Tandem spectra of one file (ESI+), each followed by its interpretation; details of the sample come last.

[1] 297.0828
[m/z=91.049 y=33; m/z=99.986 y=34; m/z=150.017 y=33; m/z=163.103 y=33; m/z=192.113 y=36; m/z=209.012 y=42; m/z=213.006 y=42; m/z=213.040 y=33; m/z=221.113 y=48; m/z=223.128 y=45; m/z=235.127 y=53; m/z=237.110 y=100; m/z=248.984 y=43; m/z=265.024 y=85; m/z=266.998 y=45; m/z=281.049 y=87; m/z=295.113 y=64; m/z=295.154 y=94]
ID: Reads as siloxane background ion. A better scan would help confirm this. Retention time: 4.4 min.

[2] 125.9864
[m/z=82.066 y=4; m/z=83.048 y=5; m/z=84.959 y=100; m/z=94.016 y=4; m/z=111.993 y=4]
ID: Likely calcium adduct ion: CaC3H4NO2+. Retention time: 3.9 min.

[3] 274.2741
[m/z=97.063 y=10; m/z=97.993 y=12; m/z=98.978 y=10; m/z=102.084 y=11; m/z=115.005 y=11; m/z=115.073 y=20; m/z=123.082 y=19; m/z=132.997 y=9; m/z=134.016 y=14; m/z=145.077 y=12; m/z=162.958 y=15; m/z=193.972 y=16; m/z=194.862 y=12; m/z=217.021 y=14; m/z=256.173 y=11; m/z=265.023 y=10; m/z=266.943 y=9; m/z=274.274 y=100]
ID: Best ion formula, uncertain: C16H36NO2+. Retention time: 3.6 min.

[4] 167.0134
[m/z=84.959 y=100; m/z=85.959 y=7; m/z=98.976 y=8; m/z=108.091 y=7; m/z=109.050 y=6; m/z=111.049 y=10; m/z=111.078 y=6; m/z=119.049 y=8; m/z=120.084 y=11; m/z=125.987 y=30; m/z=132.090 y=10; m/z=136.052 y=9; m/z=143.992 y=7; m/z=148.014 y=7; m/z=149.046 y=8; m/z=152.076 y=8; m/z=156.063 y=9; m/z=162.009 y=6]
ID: Likely calcium adduct ion: CaC5H7N2O2+. A better scan would help confirm this. Retention time: 3.9 min.

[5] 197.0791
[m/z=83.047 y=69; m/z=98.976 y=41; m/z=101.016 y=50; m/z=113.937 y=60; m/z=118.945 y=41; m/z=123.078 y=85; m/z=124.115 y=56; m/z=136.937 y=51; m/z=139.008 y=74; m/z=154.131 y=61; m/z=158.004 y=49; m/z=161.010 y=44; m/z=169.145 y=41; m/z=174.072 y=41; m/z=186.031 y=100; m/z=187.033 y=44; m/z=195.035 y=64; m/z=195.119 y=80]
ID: Mass differences fit C2H2O3 to 123.078. Retention time: 3.0 min.

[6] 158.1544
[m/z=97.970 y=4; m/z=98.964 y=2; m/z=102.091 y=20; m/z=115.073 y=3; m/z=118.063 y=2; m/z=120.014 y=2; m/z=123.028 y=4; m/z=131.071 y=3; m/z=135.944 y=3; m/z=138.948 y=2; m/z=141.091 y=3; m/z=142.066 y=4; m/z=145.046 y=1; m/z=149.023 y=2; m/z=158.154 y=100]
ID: C9H20NO+; most likely C9H19NO as [M+H]+. No structure assigned. Retention time: 3.4 min.

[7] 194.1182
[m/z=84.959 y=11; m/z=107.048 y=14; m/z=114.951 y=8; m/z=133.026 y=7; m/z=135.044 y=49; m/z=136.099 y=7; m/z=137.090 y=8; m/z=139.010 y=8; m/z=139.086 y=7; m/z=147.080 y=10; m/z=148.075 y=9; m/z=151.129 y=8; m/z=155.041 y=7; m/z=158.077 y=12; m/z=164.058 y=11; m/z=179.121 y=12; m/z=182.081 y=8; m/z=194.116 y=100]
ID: C11H16NO2+; most likely C11H15NO2 as [M+H]+. No structure assigned. Retention time: 3.8 min.

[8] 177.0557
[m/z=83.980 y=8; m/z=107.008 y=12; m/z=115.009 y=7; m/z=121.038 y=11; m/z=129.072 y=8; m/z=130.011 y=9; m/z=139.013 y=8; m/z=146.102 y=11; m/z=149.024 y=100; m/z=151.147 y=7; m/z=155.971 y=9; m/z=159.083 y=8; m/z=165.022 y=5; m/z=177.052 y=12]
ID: [M+H-H2O]+ of C10H10O4; best candidate, uncertain: Monoethyl phthalate, CCOC(=O)c1ccccc1C(=O)O. A better scan would help confirm this. Retention time: 3.7 min.
Possible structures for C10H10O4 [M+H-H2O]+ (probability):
- Monoethyl phthalate, CCOC(=O)c1ccccc1C(=O)O 0.70
- something else 0.30
Peaks:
- 149.024 C8H5O3+ loss of C2H4

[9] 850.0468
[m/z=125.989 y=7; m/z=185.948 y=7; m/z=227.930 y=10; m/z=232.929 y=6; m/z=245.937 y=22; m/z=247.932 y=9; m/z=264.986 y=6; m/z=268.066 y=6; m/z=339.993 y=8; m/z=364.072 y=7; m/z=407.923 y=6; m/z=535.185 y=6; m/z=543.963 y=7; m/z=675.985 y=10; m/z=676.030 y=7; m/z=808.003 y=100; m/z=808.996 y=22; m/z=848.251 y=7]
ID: Mass differences fit C3H6 to 808.003. Retention time: 4.1 min.

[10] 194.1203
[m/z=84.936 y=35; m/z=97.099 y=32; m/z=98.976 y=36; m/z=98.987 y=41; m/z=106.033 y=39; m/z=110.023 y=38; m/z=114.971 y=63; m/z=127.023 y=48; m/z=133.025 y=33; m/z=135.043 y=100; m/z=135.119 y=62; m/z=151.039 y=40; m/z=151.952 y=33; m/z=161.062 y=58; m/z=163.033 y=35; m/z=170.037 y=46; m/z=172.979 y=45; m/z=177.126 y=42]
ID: Unknown. Retention time: 3.8 min.

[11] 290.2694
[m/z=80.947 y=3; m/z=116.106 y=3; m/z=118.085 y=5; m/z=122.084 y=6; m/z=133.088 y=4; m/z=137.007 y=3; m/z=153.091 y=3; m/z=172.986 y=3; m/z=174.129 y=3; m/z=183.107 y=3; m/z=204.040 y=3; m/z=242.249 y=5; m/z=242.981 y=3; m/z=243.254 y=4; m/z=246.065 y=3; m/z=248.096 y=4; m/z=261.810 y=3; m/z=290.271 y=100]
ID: Best ion formula, uncertain: C16H36NO3+. A better scan would help confirm this. Retention time: 3.7 min.

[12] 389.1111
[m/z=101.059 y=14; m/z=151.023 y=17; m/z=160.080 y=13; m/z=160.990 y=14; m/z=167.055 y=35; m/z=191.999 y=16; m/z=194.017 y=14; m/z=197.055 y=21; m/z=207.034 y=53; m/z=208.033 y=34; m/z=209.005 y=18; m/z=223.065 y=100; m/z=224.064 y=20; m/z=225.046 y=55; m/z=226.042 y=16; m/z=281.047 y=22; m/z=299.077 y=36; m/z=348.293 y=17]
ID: Best ion formula, uncertain: C20H16F3N2O3+. A better scan would help confirm this. Retention time: 3.6 min.
Possible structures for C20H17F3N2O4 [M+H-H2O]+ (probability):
- floctafenine, O=C(OCC(O)CO)c1ccccc1Nc1ccnc2c(C(F)(F)F)cccc12 0.24
- something else 0.76
Peaks:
- 207.034 C10H6FNO3+•
- 223.065 C11H10FNO3+•
- 281.047 C17H6F3N+•

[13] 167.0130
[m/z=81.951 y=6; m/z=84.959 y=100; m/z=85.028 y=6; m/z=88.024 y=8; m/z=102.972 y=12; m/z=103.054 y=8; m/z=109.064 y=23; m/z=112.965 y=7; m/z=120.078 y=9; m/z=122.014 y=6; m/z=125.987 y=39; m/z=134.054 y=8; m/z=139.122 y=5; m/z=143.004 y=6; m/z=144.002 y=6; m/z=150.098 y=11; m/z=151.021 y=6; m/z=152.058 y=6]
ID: Reads as inorganic or metal-containing ion. A better scan would help confirm this. Retention time: 3.0 min.

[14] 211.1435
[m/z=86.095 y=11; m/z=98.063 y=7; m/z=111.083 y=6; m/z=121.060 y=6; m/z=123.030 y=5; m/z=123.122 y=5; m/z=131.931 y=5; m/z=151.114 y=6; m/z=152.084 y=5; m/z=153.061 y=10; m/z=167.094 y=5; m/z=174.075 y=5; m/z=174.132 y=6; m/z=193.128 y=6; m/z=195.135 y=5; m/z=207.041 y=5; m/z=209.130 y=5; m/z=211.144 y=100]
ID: Composition C11H19N2O2+; not identified further. A better scan would help confirm this. Retention time: 3.3 min.

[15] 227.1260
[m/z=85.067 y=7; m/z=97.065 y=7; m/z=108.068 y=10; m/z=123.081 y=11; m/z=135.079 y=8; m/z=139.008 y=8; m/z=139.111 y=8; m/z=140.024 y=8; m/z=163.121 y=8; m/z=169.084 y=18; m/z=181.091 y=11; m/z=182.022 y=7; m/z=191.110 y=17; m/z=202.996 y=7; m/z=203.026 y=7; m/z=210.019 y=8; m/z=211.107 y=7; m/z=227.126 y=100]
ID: No annotation. Retention time: 3.3 min.

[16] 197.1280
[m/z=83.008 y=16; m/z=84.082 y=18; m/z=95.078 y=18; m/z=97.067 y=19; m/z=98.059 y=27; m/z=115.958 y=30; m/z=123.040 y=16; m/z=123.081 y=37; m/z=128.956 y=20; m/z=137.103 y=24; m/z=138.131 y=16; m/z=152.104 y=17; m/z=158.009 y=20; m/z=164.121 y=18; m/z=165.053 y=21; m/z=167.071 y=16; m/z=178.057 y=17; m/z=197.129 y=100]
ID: Best ion formula, uncertain: C10H17N2O2+. A better scan would help confirm this. Some main peaks are unassigned, so the spectrum may be mixed. Retention time: 4.1 min.

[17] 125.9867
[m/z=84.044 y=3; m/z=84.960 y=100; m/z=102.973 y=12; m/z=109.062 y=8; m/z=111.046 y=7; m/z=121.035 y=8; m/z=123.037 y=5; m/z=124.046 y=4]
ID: Likely calcium adduct ion: CaC3H4NO2+. Retention time: 3.4 min.

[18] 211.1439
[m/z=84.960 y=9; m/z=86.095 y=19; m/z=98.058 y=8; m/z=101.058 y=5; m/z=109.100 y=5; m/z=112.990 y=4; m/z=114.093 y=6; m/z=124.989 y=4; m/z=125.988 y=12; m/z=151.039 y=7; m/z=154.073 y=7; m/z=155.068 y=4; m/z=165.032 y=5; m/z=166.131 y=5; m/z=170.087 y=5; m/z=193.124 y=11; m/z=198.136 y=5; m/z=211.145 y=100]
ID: Composition C11H19N2O2+; not identified further. A better scan would help confirm this. Retention time: 3.8 min.

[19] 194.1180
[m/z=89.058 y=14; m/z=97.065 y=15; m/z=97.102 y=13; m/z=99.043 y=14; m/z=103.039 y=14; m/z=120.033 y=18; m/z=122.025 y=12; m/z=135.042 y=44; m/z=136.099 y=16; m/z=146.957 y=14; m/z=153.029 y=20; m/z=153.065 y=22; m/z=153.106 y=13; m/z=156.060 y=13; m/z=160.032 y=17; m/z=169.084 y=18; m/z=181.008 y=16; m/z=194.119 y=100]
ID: Best ion formula, uncertain: C11H16NO2+. Retention time: 3.1 min.

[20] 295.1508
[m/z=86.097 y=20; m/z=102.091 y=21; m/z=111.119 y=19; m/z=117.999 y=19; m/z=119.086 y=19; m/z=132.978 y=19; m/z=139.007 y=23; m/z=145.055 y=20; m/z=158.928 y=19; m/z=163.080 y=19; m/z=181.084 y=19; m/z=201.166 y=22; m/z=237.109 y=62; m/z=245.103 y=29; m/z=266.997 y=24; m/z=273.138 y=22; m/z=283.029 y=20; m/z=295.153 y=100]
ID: By mass alone: 119.086 C9H11+, 86.097 C5H12N+. Commonly read as 86.097 (leucine or isoleucine immonium), though other structures fit. Retention time: 4.1 min.

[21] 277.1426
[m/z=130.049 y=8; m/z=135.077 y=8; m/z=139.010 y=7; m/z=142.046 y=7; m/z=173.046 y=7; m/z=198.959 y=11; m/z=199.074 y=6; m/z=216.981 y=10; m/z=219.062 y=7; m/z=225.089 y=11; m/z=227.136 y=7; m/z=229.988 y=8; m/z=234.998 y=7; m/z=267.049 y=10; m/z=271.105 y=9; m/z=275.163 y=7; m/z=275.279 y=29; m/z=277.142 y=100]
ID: Composition C14H22NaO4+; not identified further. This ion alone may not settle the call. Retention time: 3.6 min.

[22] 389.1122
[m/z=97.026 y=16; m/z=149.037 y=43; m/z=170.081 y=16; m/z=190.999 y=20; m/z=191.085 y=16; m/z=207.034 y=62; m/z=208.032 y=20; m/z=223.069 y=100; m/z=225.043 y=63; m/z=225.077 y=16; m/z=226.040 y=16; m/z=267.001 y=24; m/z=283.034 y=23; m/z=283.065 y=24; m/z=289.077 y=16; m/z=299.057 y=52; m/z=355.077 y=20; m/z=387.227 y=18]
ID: Best ion formula, uncertain: C20H16F3N2O3+. A better scan would help confirm this. Retention time: 4.0 min.
Peaks:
- 97.026 C3H4F3+
- 170.081 C8H12NO3+
- 207.034 C10H6FNO3+•
- 225.043 C13H7NO3+•
- 283.034 C12H6F3N2O3+
- 299.057 C17H8F3NO+•

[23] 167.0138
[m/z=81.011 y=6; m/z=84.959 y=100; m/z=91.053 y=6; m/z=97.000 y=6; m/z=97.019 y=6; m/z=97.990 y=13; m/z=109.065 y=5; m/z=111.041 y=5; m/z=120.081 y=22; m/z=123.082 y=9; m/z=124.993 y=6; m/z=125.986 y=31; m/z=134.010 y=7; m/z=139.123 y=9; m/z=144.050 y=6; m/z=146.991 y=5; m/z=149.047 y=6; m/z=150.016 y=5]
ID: Reads as inorganic or metal-containing ion. A better scan would help confirm this. Retention time: 3.4 min.

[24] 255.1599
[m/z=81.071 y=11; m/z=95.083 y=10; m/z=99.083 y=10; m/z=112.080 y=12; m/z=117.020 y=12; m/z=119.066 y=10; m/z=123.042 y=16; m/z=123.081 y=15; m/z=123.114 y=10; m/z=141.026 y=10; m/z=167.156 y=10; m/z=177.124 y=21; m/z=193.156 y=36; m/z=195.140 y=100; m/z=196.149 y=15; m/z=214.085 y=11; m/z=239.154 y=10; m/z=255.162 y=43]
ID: Best ion formula, uncertain: C14H23O4+. Some main peaks are unassigned, so the spectrum may be mixed. Retention time: 3.5 min.

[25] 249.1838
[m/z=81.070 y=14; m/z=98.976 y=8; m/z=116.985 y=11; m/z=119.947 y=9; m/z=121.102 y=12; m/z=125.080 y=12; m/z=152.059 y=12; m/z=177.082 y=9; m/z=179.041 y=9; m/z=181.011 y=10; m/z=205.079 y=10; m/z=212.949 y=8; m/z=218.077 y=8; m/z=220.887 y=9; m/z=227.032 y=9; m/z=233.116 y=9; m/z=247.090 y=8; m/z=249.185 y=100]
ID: By mass alone: 121.102 C9H13+, 81.070 C6H9+. Retention time: 4.2 min.

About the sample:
Instrument: maXis
Study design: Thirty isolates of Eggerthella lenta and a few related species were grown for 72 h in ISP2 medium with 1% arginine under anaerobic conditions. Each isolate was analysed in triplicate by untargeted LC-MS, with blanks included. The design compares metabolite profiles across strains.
Run type: blank
Method: maXis
Data set: UCSF E lenta cultures of 30 isolates
